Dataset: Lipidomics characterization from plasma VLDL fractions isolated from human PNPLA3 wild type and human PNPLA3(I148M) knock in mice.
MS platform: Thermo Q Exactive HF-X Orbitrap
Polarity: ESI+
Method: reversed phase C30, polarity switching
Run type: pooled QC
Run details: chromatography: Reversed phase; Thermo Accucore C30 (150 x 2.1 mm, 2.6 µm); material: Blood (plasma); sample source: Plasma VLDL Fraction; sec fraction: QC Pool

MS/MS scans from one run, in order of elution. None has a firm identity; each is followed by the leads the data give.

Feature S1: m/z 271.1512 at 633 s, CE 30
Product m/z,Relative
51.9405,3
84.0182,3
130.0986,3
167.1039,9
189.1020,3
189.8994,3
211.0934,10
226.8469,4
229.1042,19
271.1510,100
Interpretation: Mass differences fit C3H6 to 229.1042.

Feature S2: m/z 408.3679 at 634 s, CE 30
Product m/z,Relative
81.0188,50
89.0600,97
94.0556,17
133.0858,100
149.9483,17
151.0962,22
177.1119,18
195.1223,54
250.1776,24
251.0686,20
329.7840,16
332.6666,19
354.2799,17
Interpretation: Tentative composition C22H50NO5+. The call may need more than this one scan.
Chance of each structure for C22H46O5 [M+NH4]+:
  2-[2-[2-(2-tetradecoxyethoxy)ethoxy]ethoxy]ethanol, CCCCCCCCCCCCCCOCCOCCOCCOCCO: 19%
  something else: 81%
Peak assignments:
  m/z 195.1223 C8H19O5+
  m/z 151.0962 C6H15O4+
  m/z 81.0188 CH5O4+

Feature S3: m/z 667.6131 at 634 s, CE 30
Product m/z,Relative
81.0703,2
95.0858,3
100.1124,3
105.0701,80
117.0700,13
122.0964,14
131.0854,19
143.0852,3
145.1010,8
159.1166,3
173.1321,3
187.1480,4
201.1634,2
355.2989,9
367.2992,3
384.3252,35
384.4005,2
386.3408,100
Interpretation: By mass alone: 145.1010 C11H13+, 131.0854 C10H11+, 122.0964 C8H12N+, 117.0700 C9H9+, 105.0701 C8H9+.

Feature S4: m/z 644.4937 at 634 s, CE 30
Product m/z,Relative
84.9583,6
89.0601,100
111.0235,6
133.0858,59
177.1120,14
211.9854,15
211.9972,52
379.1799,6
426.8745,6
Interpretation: Tentatively CCCCCCCCCCCCOCCOCCOCCOCCOCCOCCOCCOCCOCCOCCO or a related isomer (C32H66O11, [M+NH4]+). Class: Organooxygen compounds.
Chance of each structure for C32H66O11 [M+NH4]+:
  CCCCCCCCCCCCOCCOCCOCCOCCOCCOCCOCCOCCOCCOCCO: 36%
  something else: 64%
Peak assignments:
  m/z 177.1120 C8H17O4+
  m/z 133.0858 C6H13O3+
  m/z 89.0601 C4H9O2+

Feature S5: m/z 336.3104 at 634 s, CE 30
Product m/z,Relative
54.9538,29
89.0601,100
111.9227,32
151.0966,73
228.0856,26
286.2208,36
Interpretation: Tentatively Triethylene Glycol Monododecyl Ether, CCCCCCCCCCCCOCCOCCOCCO or a related isomer (C18H38O4, [M+NH4]+). A better scan would help confirm this.
Chance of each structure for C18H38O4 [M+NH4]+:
  Triethylene Glycol Monododecyl Ether, CCCCCCCCCCCCOCCOCCOCCO: 53%
  something else: 47%
Peak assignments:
  m/z 151.0966 C6H15O4+

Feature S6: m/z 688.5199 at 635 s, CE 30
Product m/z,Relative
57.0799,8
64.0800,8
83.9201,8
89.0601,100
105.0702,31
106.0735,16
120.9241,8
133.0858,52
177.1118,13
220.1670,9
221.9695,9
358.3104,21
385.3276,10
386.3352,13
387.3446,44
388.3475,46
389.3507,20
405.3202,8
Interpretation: Tentative composition C34H74NO12+. The spectrum may be mixed.
Peak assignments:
  m/z 358.3104 C24H40NO+
  m/z 177.1118 C8H17O4+
  m/z 133.0858 C6H13O3+
  m/z 105.0702 C8H9+
  m/z 89.0601 C4H9O2+

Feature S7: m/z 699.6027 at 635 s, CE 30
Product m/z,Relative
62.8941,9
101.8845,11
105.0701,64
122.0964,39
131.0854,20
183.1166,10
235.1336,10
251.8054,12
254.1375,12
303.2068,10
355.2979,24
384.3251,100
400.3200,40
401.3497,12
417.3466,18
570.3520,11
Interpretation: By mass alone: 131.0854 C10H11+, 122.0964 C8H12N+, 105.0701 C8H9+.

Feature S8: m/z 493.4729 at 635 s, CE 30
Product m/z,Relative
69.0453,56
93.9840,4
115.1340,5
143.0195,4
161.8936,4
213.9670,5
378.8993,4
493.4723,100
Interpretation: Tentative formulas, best first: C31H61N2O2+ (37% of fragment height). By mass alone: 69.0453 C3H5N2+.

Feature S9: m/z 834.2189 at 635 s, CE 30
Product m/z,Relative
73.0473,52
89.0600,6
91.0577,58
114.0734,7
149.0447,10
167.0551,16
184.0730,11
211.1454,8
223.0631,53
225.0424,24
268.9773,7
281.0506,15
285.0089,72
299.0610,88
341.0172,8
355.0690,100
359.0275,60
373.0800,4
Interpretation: By mass alone: 149.0447 C5H9O5+, 89.0600 C4H9O2+.

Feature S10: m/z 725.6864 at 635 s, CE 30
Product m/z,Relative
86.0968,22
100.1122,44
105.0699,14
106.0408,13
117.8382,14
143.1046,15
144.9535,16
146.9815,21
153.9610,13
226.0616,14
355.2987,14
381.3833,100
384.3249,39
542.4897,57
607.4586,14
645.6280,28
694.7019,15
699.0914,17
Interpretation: By mass alone: 105.0699 C8H9+, 100.1122 C6H14N+, 86.0968 C5H12N+. The spectrum may be mixed.

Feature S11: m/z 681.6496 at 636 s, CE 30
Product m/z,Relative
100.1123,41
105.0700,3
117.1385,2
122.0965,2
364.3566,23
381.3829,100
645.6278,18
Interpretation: Ion formula C42H85N2O4+; adduct and structure open.

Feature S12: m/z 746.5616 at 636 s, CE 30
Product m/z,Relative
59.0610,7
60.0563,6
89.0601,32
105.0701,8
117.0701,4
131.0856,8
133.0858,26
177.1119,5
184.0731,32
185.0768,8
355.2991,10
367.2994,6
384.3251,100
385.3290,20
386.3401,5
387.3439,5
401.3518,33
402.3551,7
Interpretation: By mass alone: 133.0858 C6H13O3+, 131.0856 C10H11+, 105.0701 C8H9+, 89.0601 C4H9O2+. The spectrum may be mixed.

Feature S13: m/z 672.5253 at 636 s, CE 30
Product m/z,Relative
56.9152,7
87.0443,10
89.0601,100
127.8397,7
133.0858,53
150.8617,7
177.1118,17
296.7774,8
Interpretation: Ion C34H74NO11+, likely [M+NH4]+ of C34H70O11; structure open.
Chance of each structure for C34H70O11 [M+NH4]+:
  CCCCCCCCCCCCCCOCCOCCOCCOCCOCCOCCOCCOCCOCCOCCO: 28%
  CCCCCCCCCCCCC(C)OCCOCCOCCOCCOCCOCCOCCOCCOCCOCCO (in silico): 5%
  something else: 67%
Peak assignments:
  m/z 177.1118 C8H17O4+
  m/z 133.0858 C6H13O3+
  m/z 89.0601 C4H9O2+
  m/z 87.0443 C4H7O2+

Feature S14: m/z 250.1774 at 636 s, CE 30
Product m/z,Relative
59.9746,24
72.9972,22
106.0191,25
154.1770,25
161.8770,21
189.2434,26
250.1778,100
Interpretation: Ion formula C13H25NNaO2+; adduct and structure open. Another ion of the same compound would help confirm this. Much of the strong signal is not assigned to this ion.

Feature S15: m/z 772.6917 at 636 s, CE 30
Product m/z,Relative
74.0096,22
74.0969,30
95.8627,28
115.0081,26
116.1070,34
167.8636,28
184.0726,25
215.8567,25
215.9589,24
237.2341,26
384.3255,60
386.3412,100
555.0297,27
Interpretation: By mass alone: 116.1070 C6H14NO+, 74.0969 C4H12N+.

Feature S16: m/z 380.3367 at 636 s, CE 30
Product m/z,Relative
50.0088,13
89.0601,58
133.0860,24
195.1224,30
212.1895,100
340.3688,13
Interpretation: Tentative composition C20H46NO5+. Much of the strong signal is not assigned to this ion.

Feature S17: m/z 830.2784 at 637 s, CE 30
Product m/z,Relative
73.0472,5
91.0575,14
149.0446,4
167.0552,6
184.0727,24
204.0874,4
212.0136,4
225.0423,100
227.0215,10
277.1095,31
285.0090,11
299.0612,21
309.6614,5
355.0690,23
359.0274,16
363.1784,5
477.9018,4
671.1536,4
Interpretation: Reads as siloxane background ion.

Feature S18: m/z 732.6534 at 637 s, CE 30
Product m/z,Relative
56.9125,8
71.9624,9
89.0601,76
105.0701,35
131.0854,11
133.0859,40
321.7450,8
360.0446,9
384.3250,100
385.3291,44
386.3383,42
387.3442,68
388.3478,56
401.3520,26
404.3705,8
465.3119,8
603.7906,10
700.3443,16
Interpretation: By mass alone: 133.0859 C6H13O3+, 131.0854 C10H11+, 105.0701 C8H9+, 89.0601 C4H9O2+. The spectrum may be mixed.

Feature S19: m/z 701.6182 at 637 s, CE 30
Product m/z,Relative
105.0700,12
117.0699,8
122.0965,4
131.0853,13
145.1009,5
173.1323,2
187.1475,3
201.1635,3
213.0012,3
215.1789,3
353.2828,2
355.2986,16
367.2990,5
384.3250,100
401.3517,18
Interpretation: Tentative composition C44H81N2O4+.
Chance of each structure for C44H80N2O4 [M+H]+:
  CCCCCCC(O)CCCCCCCCCCC(=O)NCc1cccc(CNC(=O)CCCCCCCCCCC(O)CCCCCC)c1: 51%
  something else: 49%
Peak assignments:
  m/z 367.2990 C26H39O+
  m/z 145.1009 C11H13+
  m/z 131.0853 C10H11+
  m/z 117.0699 C9H9+
  m/z 105.0700 C8H9+

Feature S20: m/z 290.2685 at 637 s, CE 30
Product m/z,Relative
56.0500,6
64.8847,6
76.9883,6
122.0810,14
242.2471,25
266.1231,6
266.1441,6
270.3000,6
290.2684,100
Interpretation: Ion formula C16H36NO3+; adduct and structure open. A better scan would help confirm this.

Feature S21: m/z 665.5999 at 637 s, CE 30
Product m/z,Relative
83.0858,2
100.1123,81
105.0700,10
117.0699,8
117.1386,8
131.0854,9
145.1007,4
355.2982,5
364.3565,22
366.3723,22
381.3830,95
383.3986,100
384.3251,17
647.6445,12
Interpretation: By mass alone: 131.0854 C10H11+, 117.1386 C6H17N2+, 117.0699 C9H9+, 105.0700 C8H9+, 100.1123 C6H14N+. The spectrum may be mixed.

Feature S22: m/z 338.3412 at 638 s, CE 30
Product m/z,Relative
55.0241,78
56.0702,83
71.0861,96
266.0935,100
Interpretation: Ion formula C22H44NO+; adduct and structure open. A better scan would help confirm this. The spectrum may be mixed.

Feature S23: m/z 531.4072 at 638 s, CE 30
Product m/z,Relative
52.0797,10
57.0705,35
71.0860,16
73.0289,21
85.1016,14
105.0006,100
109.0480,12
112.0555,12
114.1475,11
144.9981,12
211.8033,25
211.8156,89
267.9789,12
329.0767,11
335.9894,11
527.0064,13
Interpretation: Ion C30H59O5S+, likely [M+H]+ of C30H58O5S; structure open. Much of the strong signal is not assigned to this ion.

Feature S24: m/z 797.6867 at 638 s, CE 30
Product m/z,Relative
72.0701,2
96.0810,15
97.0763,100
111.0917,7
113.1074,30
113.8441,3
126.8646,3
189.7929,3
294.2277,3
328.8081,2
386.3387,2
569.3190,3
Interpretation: By mass alone: 113.1074 C6H13N2+, 111.0917 C6H11N2+, 97.0763 C5H9N2+, 96.0810 C6H10N+.

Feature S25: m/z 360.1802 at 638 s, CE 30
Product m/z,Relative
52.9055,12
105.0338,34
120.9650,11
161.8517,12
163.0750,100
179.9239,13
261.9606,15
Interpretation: Tentatively Di(propylene glycol) dibenzoate, CC(COCC(C)OC(=O)c1ccccc1)OC(=O)c1ccccc1 (C20H22O5, [M+NH4]+).
Chance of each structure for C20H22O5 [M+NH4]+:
  Di(propylene glycol) dibenzoate, CC(COCC(C)OC(=O)c1ccccc1)OC(=O)c1ccccc1: 51%
  2-(2-benzoyloxypropoxy)propyl benzoate, CC(COC(=O)c1ccccc1)OCC(C)OC(=O)c1ccccc1: 7%
  3-(2-benzoyloxypropoxy)propyl benzoate, CC(COCCCOC(=O)c1ccccc1)OC(=O)c1ccccc1: 5%
  something else: 37%
Peak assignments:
  m/z 163.0750 C10H11O2+
  m/z 105.0338 C7H5O+
